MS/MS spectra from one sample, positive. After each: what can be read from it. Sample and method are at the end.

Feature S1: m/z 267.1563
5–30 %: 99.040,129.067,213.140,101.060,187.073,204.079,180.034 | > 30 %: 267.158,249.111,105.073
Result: Ion formula probably C15H23O4+. A better scan would help confirm this. Eluted at 149 s.

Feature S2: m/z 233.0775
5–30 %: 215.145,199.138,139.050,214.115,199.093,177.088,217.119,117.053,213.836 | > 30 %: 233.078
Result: Ion formula probably C11H14NaO4+. Another ion of the same compound would help confirm this. Eluted at 150 s.

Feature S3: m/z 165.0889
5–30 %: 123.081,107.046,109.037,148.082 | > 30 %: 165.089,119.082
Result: Mass differences fit CH2O2 to 119.082. Fragments: 123.081 C8H11O+, 107.046 C5H8NaO+. Tentatively gamma-Octanolactone, CCCCC1CCC(=O)O1 or a related isomer (C8H14O2, [M+Na]+). Confidence 0.64. Eluted at 152 s.
Candidates for C8H14O2 [M+Na]+, with the chance of each: gamma-Octanolactone, CCCCC1CCC(=O)O1: 0.49; 3,5,6-trimethyloxan-2-one, CC1CC(C)C(C)OC1=O: 0.04; none of these: 0.47

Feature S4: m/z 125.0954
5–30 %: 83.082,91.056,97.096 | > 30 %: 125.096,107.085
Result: Mass differences fit H2O to 107.085. Likely formula C8H12O ([M+H]+, ion C8H13O+). Confidence 0.79. Eluted at 146 s.
Candidates for C8H12O [M+H]+, with the chance of each: 2,3-dimethylcyclohex-3-en-1-one, CC1=CCCC(=O)C1C: 0.07; 5-Methyl-3-methylene-5-hexen-2-one, C=C(C)CC(=C)C(C)=O: 0.04; 1-(1-methylcyclopent-2-en-1-yl)ethanone, CC(=O)C1(C)C=CCC1: 0.04; none of these: 0.85

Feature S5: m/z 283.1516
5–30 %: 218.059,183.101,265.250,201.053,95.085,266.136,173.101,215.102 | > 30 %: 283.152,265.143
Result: Mass differences fit H2O to 265.143. Ion formula probably C15H23O5+. A better scan would help confirm this. Eluted at 153 s.

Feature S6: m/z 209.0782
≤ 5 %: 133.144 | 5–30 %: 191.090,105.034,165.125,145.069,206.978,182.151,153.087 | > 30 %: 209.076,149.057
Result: Mass differences fit C2H4O2 to 149.057. Fragment formulas: 149.057 C7H10NaO2+, 105.034 C7H5O+. Ion formula probably C9H14NaO4+. Eluted at 146 s.

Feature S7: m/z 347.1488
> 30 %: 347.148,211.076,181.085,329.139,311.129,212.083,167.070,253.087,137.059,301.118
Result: Mass differences fit H2O to 329.139, 2 H2O to 311.129. Main product ions: 329.139 C19H21O5+, 311.129 C19H19O4+, 253.087 C16H13O3+, 211.076 C14H11O2+, 181.085 C10H13O3+, 167.070 C9H11O3+. Likely formula C19H22O6 ([M+H]+, ion C19H23O6+). Confidence 0.73. Eluted at 149 s.

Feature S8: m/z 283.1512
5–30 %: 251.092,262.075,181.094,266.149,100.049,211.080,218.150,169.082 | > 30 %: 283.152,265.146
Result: Ion formula probably C15H23O5+. A better scan would help confirm this. Much of the strong signal is not assigned to this ion. Eluted at 150 s.

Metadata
MS platform: maXis
Sample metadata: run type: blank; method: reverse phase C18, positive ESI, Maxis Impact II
Title: Lululemon clothes study
Repository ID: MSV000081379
